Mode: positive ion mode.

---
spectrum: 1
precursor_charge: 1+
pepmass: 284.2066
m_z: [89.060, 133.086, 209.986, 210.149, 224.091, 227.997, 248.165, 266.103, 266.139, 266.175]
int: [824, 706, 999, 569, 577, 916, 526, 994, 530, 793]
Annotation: Tentative composition C12H30NO6+. This scan alone may not settle the call. tR 2.6 min.

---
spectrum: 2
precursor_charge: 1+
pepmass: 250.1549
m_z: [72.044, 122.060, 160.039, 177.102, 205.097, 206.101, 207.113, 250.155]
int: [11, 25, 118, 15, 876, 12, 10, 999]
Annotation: Tentative composition C13H20N3O2+. tR 2.7 min.
Fragment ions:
250.155 = precursor
205.097 = C11H13N2O2+ (loss of C2H7N)

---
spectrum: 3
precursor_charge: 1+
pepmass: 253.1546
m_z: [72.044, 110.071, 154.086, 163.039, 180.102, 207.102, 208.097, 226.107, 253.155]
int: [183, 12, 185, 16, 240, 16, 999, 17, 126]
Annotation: C13H21N2O3+; most likely C13H20N2O3 as [M+H]+. No structure assigned. tR 2.7 min.
Fragment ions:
253.155 = precursor
208.097 = C11H14NO3+ (loss of C2H7N)
180.102 = C10H14NO2+ (loss of C3H7NO)
154.086 = C8H12NO2+ (loss of C5H9NO)
72.044 = C3H6NO+ (loss of C10H15NO2)
Structure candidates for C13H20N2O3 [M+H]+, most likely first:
6% COc1ccc(OC(=O)N(C)C)c(CN(C)C)c1
4% COc1ccc(CN(C)C)c(OC(=O)N(C)C)c1
90% not listed

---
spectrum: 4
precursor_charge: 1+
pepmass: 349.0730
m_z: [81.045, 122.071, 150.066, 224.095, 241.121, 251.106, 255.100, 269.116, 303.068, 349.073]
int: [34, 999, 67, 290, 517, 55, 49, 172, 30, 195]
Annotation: Precursor loses SO3 to 269.116. Small ions: 122.071 C6H8N3+. tR 2.7 min.

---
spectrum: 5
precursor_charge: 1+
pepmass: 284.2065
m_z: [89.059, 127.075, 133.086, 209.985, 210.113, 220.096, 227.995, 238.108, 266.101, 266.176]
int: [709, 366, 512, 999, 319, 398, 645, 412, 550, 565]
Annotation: Ion formula C12H30NO6+; adduct and structure open. This scan alone may not settle the call. tR 2.7 min.

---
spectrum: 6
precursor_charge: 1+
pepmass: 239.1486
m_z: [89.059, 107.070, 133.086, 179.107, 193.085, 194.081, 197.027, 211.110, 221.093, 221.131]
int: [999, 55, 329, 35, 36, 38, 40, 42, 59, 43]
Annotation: [M+H]+ of C10H22O6, probably pentaethylene glycol, OCCOCCOCCOCCOCCO. tR 2.7 min.
Fragment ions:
133.086 = C6H13O3+ (loss of C4H10O3)
107.070 = C4H11O3+ (loss of C6H12O3)
89.059 = C4H9O2+ (loss of C6H14O4)
Structure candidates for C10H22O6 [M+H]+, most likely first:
85% pentaethylene glycol, OCCOCCOCCOCCOCCO
15% not listed

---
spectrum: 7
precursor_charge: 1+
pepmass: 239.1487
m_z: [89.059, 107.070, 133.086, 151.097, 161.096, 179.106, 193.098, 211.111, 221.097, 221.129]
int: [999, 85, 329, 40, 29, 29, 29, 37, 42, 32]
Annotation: [M+H]+ of C10H22O6, probably pentaethylene glycol, OCCOCCOCCOCCOCCO. tR 2.7 min.
Fragment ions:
133.086 = C6H13O3+ (loss of C4H10O3)
107.070 = C4H11O3+ (loss of C6H12O3)
89.059 = C4H9O2+ (loss of C6H14O4)
Structure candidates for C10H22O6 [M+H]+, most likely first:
86% pentaethylene glycol, OCCOCCOCCOCCOCCO
14% not listed

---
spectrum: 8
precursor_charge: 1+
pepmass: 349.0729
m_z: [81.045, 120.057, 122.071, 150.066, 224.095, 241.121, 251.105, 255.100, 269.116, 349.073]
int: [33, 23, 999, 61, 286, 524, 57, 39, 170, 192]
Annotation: Precursor loses SO3 to 269.116. Small ions: 122.071 C6H8N3+. Tentative formulas, best first: C12H18ClN4O4S+ (score 0.14, explains 98%). tR 2.8 min.

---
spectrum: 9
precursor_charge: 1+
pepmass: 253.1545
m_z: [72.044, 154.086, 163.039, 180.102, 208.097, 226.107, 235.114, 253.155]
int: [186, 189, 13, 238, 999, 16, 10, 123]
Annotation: C13H21N2O3+; most likely C13H20N2O3 as [M+H]+. No structure assigned. tR 2.8 min.
Fragment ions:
253.155 = precursor
208.097 = C11H14NO3+ (loss of C2H7N)
180.102 = C10H14NO2+ (loss of C3H7NO)
154.086 = C8H12NO2+ (loss of C5H9NO)
72.044 = C3H6NO+ (loss of C10H15NO2)
Structure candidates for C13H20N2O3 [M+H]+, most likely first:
6% COc1ccc(OC(=O)N(C)C)c(CN(C)C)c1
4% COc1ccc(CN(C)C)c(OC(=O)N(C)C)c1
90% not listed

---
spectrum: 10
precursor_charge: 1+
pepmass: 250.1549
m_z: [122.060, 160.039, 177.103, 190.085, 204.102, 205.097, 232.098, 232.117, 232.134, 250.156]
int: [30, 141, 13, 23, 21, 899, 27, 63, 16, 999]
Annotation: Precursor loses C2H7N to 205.097. Tentative formulas, best first: C13H20N3O2+ (score 0.43, explains 52%). tR 2.8 min.

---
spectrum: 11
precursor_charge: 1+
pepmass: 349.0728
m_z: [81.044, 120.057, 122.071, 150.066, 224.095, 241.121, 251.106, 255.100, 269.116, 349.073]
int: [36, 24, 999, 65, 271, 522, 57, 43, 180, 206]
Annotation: Precursor loses SO3 to 269.116. Small ions: 122.071 C6H8N3+. Tentative formulas, best first: C12H18ClN4O4S+ (score 0.18, explains 96%). tR 2.8 min.

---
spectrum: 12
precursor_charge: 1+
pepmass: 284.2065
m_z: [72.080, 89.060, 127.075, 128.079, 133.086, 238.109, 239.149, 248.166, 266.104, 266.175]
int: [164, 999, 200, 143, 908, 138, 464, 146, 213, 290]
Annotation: C12H30NO6+; most likely C12H26O6 as [M+NH4]+. No structure assigned. tR 2.9 min.
Fragment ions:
239.149 = C10H23O6+ (loss of C2H7N)
133.086 = C6H13O3+ (loss of C6H17NO3)
127.075 = C7H11O2+ (loss of C5H19NO4)
89.060 = C4H9O2+ (loss of C8H21NO4)
Structure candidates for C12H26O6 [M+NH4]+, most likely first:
41% 3,6,9,12,15-Pentaoxaheptadecan-1-ol, CCOCCOCCOCCOCCOCCO
59% not listed

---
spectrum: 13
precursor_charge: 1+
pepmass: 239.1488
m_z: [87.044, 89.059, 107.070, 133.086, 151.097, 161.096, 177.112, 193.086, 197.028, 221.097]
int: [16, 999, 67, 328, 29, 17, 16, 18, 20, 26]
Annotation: [M+H]+ of C10H22O6, probably pentaethylene glycol, OCCOCCOCCOCCOCCO. tR 2.9 min.
Fragment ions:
133.086 = C6H13O3+ (loss of C4H10O3)
107.070 = C4H11O3+ (loss of C6H12O3)
89.059 = C4H9O2+ (loss of C6H14O4)
Structure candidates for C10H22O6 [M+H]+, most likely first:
89% pentaethylene glycol, OCCOCCOCCOCCOCCO
11% not listed

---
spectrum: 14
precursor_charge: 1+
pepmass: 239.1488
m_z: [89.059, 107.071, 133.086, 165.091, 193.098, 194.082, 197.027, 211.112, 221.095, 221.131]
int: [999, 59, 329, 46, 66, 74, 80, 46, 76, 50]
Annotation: Tentatively pentaethylene glycol, OCCOCCOCCOCCOCCO or a related isomer (C10H22O6, [M+H]+). tR 2.9 min.
Fragment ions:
133.086 = C6H13O3+ (loss of C4H10O3)
107.071 = C4H11O3+ (loss of C6H12O3)
89.059 = C4H9O2+ (loss of C6H14O4)
Structure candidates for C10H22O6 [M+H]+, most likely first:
43% pentaethylene glycol, OCCOCCOCCOCCOCCO
57% not listed

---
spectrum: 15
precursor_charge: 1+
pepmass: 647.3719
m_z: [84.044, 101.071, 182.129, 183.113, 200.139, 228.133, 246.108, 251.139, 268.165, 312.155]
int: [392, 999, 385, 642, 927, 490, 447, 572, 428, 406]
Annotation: Small ions: 101.071 C4H9N2O+, 84.044 C4H6NO+. Possible markers: 84.044 (glutamate or glutamine fragment). tR 2.9 min.

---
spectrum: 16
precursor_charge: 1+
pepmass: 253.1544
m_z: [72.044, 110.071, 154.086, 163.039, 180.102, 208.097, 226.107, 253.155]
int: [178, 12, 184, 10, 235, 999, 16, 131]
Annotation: C13H21N2O3+; most likely C13H20N2O3 as [M+H]+. No structure assigned. tR 2.9 min.
Fragment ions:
253.155 = precursor
208.097 = C11H14NO3+ (loss of C2H7N)
180.102 = C10H14NO2+ (loss of C3H7NO)
154.086 = C8H12NO2+ (loss of C5H9NO)
72.044 = C3H6NO+ (loss of C10H15NO2)
Structure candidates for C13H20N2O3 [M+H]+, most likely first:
6% COc1ccc(OC(=O)N(C)C)c(CN(C)C)c1
4% COc1ccc(CN(C)C)c(OC(=O)N(C)C)c1
90% not listed

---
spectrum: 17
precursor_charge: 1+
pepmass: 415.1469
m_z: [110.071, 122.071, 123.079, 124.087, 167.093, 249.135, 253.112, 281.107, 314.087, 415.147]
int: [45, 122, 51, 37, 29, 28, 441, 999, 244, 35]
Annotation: Small ions: 122.071 C6H8N3+. Tentative formulas, best first: C17H27N4O4S2+ (score 0.50, explains 100%). tR 3.0 min.

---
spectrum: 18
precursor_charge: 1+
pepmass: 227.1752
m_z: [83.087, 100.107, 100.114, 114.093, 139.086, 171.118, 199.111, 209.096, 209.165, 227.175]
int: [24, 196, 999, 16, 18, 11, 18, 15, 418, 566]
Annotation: Ion formula C12H23N2O2+; adduct and structure open. This scan alone may not settle the call. Some main peaks are unassigned, so the spectrum may be mixed. tR 3.0 min.

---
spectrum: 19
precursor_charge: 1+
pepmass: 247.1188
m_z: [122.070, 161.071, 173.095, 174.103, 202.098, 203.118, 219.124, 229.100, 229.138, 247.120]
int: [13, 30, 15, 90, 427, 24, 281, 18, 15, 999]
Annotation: Precursor loses CO to 219.124, CH3NO to 202.098. Tentative formulas, best first: C12H15N4O2+ (score 0.85, explains 68%). If C12H15N4O2+: assigned ions: 219.124 C11H15N4O+, 202.098 C11H12N3O+, 174.103 C10H12N3+, 161.071 C9H9N2O+. tR 3.1 min.

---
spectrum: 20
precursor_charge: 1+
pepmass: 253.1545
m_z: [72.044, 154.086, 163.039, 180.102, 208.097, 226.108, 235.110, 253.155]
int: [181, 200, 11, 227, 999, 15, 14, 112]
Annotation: C13H21N2O3+; most likely C13H20N2O3 as [M+H]+. No structure assigned. tR 3.1 min.
Fragment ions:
253.155 = precursor
208.097 = C11H14NO3+ (loss of C2H7N)
180.102 = C10H14NO2+ (loss of C3H7NO)
154.086 = C8H12NO2+ (loss of C5H9NO)
72.044 = C3H6NO+ (loss of C10H15NO2)
Structure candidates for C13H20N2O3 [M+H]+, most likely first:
6% COc1ccc(OC(=O)N(C)C)c(CN(C)C)c1
4% COc1ccc(CN(C)C)c(OC(=O)N(C)C)c1
90% not listed

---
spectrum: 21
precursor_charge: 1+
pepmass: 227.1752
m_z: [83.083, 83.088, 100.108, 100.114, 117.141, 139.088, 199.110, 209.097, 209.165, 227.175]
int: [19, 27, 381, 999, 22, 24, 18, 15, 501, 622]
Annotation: Ion formula C12H23N2O2+; adduct and structure open. This scan alone may not settle the call. Some main peaks are unassigned, so the spectrum may be mixed. tR 3.2 min.

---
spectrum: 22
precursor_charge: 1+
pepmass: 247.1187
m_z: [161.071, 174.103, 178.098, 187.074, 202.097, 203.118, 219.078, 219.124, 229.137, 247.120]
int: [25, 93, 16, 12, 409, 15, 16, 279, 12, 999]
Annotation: C12H15N4O2+; most likely C12H14N4O2 as [M+H]+. No structure assigned. tR 3.2 min.
Fragment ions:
247.120 = precursor
219.124 = C11H15N4O+ (loss of CO)
202.097 = C11H12N3O+ (loss of CH3NO)
174.103 = C10H12N3+ (loss of C2H3NO2)
161.071 = C9H9N2O+ (loss of C3H6N2O)

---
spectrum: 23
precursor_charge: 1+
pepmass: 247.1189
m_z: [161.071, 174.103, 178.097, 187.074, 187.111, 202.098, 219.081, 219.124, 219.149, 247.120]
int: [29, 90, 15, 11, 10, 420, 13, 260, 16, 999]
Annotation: C12H15N4O2+; most likely C12H14N4O2 as [M+H]+. No structure assigned. tR 3.2 min.
Fragment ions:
247.120 = precursor
219.124 = C11H15N4O+ (loss of CO)
202.098 = C11H12N3O+ (loss of CH3NO)
174.103 = C10H12N3+ (loss of C2H3NO2)
161.071 = C9H9N2O+ (loss of C3H6N2O)

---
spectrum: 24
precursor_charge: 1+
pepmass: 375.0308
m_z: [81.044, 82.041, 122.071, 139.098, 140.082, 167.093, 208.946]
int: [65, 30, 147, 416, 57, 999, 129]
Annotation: Small ions: 167.093 C7H11N4O+, 140.082 C6H10N3O+, 139.098 C6H11N4+, 122.071 C6H8N3+, 81.044 C4H5N2+. Tentative formulas, best first: C9H13N4NaO9P+ (score 0.37, explains 100%). tR 3.2 min.

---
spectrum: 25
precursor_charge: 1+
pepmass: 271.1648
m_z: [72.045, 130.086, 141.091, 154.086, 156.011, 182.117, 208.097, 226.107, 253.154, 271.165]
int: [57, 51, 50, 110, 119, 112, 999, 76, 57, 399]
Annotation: C13H23N2O4+; most likely C13H22N2O4 as [M+H]+. No structure assigned. tR 3.3 min.
Fragment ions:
271.165 = precursor
253.154 = C13H21N2O3+ (loss of H2O)
226.107 = C11H16NO4+ (loss of C2H7N)
208.097 = C11H14NO3+ (loss of C2H9NO)
182.117 = C10H16NO2+ (loss of C3H7NO2)
154.086 = C8H12NO2+ (loss of C5H11NO2)
141.091 = C8H13O2+ (loss of C5H10N2O2)
130.086 = C6H12NO2+ (loss of C7H11NO2)
72.045 = C3H6NO+ (loss of C10H17NO3)

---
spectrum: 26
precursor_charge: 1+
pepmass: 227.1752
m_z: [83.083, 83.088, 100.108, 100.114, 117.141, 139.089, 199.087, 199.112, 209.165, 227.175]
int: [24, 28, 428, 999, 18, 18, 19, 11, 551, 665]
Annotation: Ion formula C12H23N2O2+; adduct and structure open. This scan alone may not settle the call. Some main peaks are unassigned, so the spectrum may be mixed. tR 3.3 min.

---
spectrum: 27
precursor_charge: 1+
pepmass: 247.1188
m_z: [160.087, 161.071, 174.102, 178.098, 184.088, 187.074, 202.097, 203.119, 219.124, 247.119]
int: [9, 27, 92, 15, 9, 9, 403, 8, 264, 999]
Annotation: C12H15N4O2+; most likely C12H14N4O2 as [M+H]+. No structure assigned. tR 3.4 min.
Fragment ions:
247.119 = precursor
219.124 = C11H15N4O+ (loss of CO)
202.097 = C11H12N3O+ (loss of CH3NO)
174.102 = C10H12N3+ (loss of C2H3NO2)
161.071 = C9H9N2O+ (loss of C3H6N2O)

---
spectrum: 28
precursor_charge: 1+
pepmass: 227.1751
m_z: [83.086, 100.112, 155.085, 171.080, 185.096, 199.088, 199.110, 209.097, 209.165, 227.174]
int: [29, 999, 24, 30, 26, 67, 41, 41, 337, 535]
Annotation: C12H23N2O2+; most likely C12H22N2O2 as [M+H]+. No structure assigned. tR 3.6 min.
Fragment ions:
227.174 = precursor
209.165 = C12H21N2O+ (loss of H2O)
100.112 = C6H14N+ (loss of C6H9NO2)

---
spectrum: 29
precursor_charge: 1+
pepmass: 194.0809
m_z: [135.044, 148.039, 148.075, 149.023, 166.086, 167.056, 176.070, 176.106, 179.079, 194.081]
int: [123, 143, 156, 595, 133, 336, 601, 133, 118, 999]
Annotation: C10H12NO3+; most likely C10H11NO3 as [M+H]+. No structure assigned. tR 3.6 min.
Fragment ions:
194.081 = precursor
176.070 = C10H10NO2+ (loss of H2O)
166.086 = C9H12NO2+ (loss of CO)
149.023 = C8H5O3+ (loss of C2H7N)
148.075 = C9H10NO+ (loss of CH2O2)
148.039 = C8H6NO2+ (loss of C2H6O)
135.044 = C8H7O2+ (loss of C2H5NO)

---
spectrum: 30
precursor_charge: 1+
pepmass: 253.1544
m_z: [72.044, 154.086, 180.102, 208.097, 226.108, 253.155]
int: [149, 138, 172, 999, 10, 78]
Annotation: C13H21N2O3+; most likely C13H20N2O3 as [M+H]+. No structure assigned. tR 3.7 min.
Fragment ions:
253.155 = precursor
208.097 = C11H14NO3+ (loss of C2H7N)
180.102 = C10H14NO2+ (loss of C3H7NO)
154.086 = C8H12NO2+ (loss of C5H9NO)
72.044 = C3H6NO+ (loss of C10H15NO2)
Structure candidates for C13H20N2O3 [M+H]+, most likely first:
6% COc1ccc(OC(=O)N(C)C)c(CN(C)C)c1
4% COc1ccc(CN(C)C)c(OC(=O)N(C)C)c1
90% not listed

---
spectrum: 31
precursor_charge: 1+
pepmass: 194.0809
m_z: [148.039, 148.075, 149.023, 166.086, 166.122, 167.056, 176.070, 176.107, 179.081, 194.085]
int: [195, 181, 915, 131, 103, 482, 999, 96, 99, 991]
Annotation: C10H12NO3+; most likely C10H11NO3 as [M+H]+. No structure assigned. tR 3.7 min.
Fragment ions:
176.070 = C10H10NO2+ (loss of H2O)
166.086 = C9H12NO2+ (loss of CO)
149.023 = C8H5O3+ (loss of C2H7N)
148.075 = C9H10NO+ (loss of CH2O2)
148.039 = C8H6NO2+ (loss of C2H6O)

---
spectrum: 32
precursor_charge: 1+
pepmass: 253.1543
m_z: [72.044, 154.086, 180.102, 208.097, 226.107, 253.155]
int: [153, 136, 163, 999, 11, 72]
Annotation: C13H21N2O3+; most likely C13H20N2O3 as [M+H]+. No structure assigned. tR 3.7 min.
Fragment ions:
253.155 = precursor
208.097 = C11H14NO3+ (loss of C2H7N)
180.102 = C10H14NO2+ (loss of C3H7NO)
154.086 = C8H12NO2+ (loss of C5H9NO)
72.044 = C3H6NO+ (loss of C10H15NO2)
Structure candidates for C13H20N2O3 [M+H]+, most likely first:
6% COc1ccc(OC(=O)N(C)C)c(CN(C)C)c1
4% COc1ccc(CN(C)C)c(OC(=O)N(C)C)c1
90% not listed

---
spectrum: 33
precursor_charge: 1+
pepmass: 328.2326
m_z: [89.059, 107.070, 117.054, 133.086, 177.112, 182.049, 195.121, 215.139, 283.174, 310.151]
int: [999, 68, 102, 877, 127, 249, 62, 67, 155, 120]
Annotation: C14H34NO7+; most likely C14H30O7 as [M+NH4]+. No structure assigned. tR 3.7 min.
Fragment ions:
283.174 = C12H27O7+ (loss of C2H7N)
177.112 = C8H17O4+ (loss of C6H17NO3)
133.086 = C6H13O3+ (loss of C8H21NO4)
117.054 = C5H9O3+
107.070 = C4H11O3+
89.059 = C4H9O2+
Structure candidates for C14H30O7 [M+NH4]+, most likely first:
14% CCOCCOCCOCCOCCOCCOCCO
4% CCC(O)COCCOCCOCCOCCOCCO
82% not listed

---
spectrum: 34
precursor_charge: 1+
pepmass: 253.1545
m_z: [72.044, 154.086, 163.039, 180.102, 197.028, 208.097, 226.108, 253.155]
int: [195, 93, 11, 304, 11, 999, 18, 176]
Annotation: C13H21N2O3+; most likely C13H20N2O3 as [M+H]+. No structure assigned. tR 3.8 min.
Fragment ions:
253.155 = precursor
208.097 = C11H14NO3+ (loss of C2H7N)
180.102 = C10H14NO2+ (loss of C3H7NO)
154.086 = C8H12NO2+ (loss of C5H9NO)
72.044 = C3H6NO+ (loss of C10H15NO2)
Structure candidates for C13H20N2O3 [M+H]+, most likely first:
6% COc1ccc(OC(=O)N(C)C)c(CN(C)C)c1
4% COc1ccc(CN(C)C)c(OC(=O)N(C)C)c1
90% not listed

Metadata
Source given for the study: environmental samples
Mass spectrometer: Q Exactive
Preparation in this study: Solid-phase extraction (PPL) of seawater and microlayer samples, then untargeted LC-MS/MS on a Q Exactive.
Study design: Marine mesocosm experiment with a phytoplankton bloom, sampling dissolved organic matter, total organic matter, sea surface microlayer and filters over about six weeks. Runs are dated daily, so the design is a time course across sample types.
Setting: seaspray mesocosm
Extract: solid-phase extraction (PPL)
Material: total organic matter
Dataset: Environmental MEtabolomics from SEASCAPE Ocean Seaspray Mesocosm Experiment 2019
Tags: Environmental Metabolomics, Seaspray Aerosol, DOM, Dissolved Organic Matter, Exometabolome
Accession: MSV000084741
